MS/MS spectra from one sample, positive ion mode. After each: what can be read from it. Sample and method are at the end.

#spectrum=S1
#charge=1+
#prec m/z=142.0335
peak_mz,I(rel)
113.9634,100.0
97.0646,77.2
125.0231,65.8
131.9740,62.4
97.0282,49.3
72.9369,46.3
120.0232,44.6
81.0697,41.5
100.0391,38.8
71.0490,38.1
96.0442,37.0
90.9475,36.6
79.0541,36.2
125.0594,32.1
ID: By mass alone: 96.0442 C5H6NO+, 79.0541 C6H7+. RT 0.4 min.

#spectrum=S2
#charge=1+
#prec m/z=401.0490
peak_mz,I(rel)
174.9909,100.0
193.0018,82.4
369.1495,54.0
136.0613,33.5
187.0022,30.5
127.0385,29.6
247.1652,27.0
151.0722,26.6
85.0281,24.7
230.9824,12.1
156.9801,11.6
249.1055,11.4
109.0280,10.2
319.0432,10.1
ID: By mass alone: 136.0613 C5H6N5+, 127.0385 C6H7O3+, 109.0280 C6H5O2+, 85.0281 C4H5O2+. RT 0.4 min.

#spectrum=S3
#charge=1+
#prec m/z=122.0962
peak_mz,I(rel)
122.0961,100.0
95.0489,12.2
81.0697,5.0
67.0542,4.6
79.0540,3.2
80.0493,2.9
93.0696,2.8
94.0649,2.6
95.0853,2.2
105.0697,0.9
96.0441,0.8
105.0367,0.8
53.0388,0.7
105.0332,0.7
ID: The ion is C8H12N+. Estimated probability 0.99. RT 0.4 min.
Assigned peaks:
  53.0388 = C4H5+
  67.0542 = C5H7+
  79.0540 = C6H7+
  80.0493 = C5H6N+
  81.0697 = C6H9+
  93.0696 = C7H9+
  94.0649 = C6H8N+
  95.0853 = C7H11+
  105.0697 = C8H9+
  122.0961 = C8H12N+ precursor

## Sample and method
Organism or sample type: Alternaria
Acquired on: Q Exactive
Preparation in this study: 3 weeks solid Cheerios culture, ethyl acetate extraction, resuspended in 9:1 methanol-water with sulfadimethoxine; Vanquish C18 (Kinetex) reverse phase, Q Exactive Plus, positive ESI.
Sample: time: 3 weeks; method: C18 reverse phase, positive ESI, Q Exactive; extract: ethyl acetate; material: fungal culture extract
Dataset: Chemical and Genetic Fungal Diversity
Repository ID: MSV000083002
